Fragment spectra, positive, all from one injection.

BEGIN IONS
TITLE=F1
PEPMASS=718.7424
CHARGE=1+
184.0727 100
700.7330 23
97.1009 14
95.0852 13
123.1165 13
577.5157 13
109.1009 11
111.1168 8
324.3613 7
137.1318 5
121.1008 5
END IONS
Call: Neutral losses: H2O to 700.7330. Small ions: 123.1165 C9H15+, 111.1168 C8H15+, 109.1009 C8H13+, 97.1009 C7H13+, 95.0852 C7H11+. Retention time: 68.7 min.

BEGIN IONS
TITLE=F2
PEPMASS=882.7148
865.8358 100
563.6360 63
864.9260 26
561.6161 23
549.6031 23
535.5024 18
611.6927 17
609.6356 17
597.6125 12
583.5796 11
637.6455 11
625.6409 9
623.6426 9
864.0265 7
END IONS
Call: Ion formula probably C52H99NO7P+. The selected precursor is its M+2 isotope peak. Retention time: 68.9 min.

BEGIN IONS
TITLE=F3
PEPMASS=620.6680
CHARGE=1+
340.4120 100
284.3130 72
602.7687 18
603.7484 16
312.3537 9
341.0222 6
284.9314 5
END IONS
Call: Ion formula probably C42H86NO+. A better scan would help confirm this. Retention time: 68.9 min.

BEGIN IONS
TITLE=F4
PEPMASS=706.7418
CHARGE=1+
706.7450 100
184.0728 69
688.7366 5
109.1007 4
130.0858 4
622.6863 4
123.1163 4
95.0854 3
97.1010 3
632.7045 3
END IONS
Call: Small ions: 123.1163 C9H15+, 109.1007 C8H13+, 95.0854 C7H11+. Retention time: 68.9 min.

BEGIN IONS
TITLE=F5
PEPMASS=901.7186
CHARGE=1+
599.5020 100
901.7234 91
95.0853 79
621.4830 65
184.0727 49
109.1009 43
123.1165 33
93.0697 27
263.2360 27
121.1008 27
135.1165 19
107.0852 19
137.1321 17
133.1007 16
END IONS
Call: Small ions: 137.1321 C10H17+, 135.1165 C10H15+, 133.1007 C10H13+, 123.1165 C9H15+, 121.1008 C9H13+, 109.1009 C8H13+, 107.0852 C8H11+, 95.0853 C7H11+, 93.0697 C7H9+. Retention time: 69.0 min.

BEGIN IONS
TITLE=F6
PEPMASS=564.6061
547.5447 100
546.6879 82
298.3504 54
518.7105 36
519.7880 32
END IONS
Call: Ion formula probably C38H78NO+. A better scan would help confirm this. Retention time: 69.0 min.

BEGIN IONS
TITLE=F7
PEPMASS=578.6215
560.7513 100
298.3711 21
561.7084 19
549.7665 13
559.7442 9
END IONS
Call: Likely inorganic or metal-containing ion. A better scan would help confirm this. (p = 0.78). Retention time: 69.2 min.

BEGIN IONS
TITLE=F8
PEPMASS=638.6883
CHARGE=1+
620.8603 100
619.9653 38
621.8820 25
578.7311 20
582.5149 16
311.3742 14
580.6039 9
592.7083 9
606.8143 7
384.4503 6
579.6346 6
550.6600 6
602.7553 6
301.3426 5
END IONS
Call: Likely inorganic or metal-containing ion. (p = 0.65). Retention time: 69.5 min.

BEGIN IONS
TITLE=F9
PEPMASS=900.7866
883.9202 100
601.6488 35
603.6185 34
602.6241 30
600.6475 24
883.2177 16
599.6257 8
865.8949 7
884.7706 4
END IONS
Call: Ion formula probably C57H104NO6+. The selected precursor is its M+2 isotope peak. Retention time: 69.6 min.

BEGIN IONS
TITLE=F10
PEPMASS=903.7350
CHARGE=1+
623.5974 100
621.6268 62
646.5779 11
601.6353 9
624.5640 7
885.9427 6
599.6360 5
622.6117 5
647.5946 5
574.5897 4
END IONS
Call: Likely formula C57H100O6 ([M+Na]+, ion C57H100NaO6+). Likely class: Glycerolipids. A better scan would help confirm this. (p = 0.92). Retention time: 69.7 min.
Peaks: m/z 623.5974 C40H79O4+

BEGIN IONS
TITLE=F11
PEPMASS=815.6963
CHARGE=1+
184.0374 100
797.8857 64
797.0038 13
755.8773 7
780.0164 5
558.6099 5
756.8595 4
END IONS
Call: Ion formula probably C47H96N2O6P+. (p = 0.81). Retention time: 69.8 min.
Peaks: m/z 184.0374 C4H11NO5P+

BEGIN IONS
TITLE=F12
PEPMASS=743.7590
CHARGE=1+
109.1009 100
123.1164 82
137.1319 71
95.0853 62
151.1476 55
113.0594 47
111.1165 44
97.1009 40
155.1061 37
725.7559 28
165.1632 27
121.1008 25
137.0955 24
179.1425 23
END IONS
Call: Tentative formulas, best first: C51H99O2+ (score 0.69, explains 96%). The first would be C51H98O2 as [M+H]+. If C51H99O2+: assigned ions: 179.1425 C12H19O+, 165.1632 C12H21+, 155.1061 C9H15O2+, 151.1476 C11H19+, 137.1319 C10H17+, 137.0955 C9H13O+, 123.1164 C9H15+, 121.1008 C9H13+, 113.0594 C6H9O2+, 111.1165 C8H15+, 109.1009 C8H13+, 97.1009 C7H13+, 95.0853 C7H11+. Retention time: 70.0 min.

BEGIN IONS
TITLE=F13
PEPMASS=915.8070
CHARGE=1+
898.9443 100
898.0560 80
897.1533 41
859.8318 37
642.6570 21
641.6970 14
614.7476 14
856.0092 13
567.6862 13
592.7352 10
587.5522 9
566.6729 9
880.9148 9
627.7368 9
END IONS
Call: Ion formula probably C57H107N2O6+. Another ion of the same compound would help confirm this. Retention time: 70.3 min.

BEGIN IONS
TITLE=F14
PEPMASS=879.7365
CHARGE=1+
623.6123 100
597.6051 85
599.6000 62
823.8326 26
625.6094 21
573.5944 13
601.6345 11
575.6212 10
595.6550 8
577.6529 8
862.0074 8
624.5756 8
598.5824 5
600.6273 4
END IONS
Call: Ion formula probably C57H99O6+. A better scan would help confirm this. Retention time: 70.4 min.

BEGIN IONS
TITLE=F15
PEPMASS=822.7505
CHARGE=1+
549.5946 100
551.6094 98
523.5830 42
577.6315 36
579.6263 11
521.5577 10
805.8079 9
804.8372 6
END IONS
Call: Likely formula C51H96O6 ([M+NH4]+, ion C51H100NO6+). Likely class: Glycerolipids. A better scan would help confirm this. (p = 0.93). Retention time: 70.4 min.
Peaks: m/z 551.6094 C38H79O+; m/z 549.5946 C38H77O+

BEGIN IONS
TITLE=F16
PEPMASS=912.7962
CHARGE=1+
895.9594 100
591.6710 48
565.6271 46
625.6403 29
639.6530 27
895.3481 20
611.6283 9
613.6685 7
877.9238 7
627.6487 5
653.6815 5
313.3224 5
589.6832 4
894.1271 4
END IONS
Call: Ion formula probably C58H106NO6+. Retention time: 70.4 min.

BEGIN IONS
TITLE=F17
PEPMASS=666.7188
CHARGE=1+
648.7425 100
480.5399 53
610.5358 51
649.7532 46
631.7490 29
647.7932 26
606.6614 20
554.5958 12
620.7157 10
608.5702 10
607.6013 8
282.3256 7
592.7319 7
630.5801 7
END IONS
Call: Likely inorganic or metal-containing ion. (p = 0.65). Retention time: 71.0 min.

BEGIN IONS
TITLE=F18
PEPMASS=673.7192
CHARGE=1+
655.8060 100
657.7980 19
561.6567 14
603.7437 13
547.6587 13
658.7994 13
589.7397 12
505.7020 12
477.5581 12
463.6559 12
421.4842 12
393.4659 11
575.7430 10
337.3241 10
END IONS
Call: Likely inorganic or metal-containing ion. (p = 0.65). Retention time: 71.0 min.

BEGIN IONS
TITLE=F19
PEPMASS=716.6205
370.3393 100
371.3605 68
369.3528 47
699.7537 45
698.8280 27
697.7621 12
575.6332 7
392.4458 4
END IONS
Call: Ion formula probably C49H80NO2+. The selected precursor is its M+2 isotope peak. Retention time: 71.0 min.

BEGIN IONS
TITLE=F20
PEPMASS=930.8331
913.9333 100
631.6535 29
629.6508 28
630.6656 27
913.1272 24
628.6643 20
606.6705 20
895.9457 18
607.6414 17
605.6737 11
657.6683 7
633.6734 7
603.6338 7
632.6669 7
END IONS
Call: Ion formula probably C59H110NO6+. The selected precursor is its M+2 isotope peak. Retention time: 71.1 min.

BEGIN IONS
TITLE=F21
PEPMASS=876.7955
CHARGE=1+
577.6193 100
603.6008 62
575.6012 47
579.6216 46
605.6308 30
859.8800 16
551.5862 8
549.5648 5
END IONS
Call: Composition C55H106NO6+; not identified further. A better scan would help confirm this. Retention time: 71.2 min.

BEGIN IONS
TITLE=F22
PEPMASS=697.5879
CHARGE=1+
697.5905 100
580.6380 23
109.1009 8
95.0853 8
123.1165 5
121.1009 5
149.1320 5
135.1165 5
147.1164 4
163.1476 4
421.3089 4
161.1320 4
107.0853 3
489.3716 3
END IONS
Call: Small ions: 163.1476 C12H19+, 161.1320 C12H17+, 149.1320 C11H17+, 147.1164 C11H15+, 135.1165 C10H15+, 123.1165 C9H15+, 121.1009 C9H13+, 109.1009 C8H13+, 107.0853 C8H11+, 95.0853 C7H11+. Retention time: 71.2 min.

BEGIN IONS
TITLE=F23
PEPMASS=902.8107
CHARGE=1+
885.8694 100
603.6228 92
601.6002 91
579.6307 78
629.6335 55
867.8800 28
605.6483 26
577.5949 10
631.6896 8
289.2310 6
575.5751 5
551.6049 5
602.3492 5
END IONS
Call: Composition C57H108NO6+; not identified further. A better scan would help confirm this. Retention time: 71.2 min.

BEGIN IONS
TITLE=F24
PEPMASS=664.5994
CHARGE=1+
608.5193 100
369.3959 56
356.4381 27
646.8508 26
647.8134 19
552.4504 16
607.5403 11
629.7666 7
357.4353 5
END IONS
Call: Ion formula probably C45H78NO2+. A better scan would help confirm this. Retention time: 71.2 min.

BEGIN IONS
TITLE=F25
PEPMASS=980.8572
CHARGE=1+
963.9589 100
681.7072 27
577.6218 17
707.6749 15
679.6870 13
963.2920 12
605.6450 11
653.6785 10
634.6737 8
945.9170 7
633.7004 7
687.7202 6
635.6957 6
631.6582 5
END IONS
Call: Ion formula probably C63H114NO6+. Some main peaks are unassigned, so the spectrum may be mixed. Retention time: 71.4 min.

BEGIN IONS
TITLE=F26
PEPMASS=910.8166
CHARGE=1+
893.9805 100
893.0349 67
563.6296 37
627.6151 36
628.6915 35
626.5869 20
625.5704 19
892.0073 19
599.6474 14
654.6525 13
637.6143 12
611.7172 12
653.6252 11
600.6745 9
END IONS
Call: Ion formula probably C59H108NO5+. A better scan would help confirm this. Retention time: 71.4 min.

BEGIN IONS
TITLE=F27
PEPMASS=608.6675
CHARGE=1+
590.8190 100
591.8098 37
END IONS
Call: Likely inorganic or metal-containing ion. A better scan would help confirm this. (p = 0.78). Retention time: 71.9 min.

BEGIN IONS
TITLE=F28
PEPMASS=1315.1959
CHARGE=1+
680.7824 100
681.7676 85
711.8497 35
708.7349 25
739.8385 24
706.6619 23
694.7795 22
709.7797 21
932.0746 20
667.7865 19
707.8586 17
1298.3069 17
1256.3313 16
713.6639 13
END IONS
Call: Ion formula probably C90H156NO4+. Another ion of the same compound would help confirm this. Some main peaks are unassigned, so the spectrum may be mixed. Retention time: 71.9 min.

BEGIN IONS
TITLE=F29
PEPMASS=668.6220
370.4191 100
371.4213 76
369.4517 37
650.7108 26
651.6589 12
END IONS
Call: Ion formula probably C45H80NO2+. The selected precursor is its M+2 isotope peak. Retention time: 72.0 min.

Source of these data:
Organism: Homo sapiens
MS platform: LTQ Orbitrap Velos
This injection: material: primary lung fibroblasts; time: 24 h; treatment: mock infection (control); method: lipidomics LC-MS/MS, HSST3 column, positive mode
Data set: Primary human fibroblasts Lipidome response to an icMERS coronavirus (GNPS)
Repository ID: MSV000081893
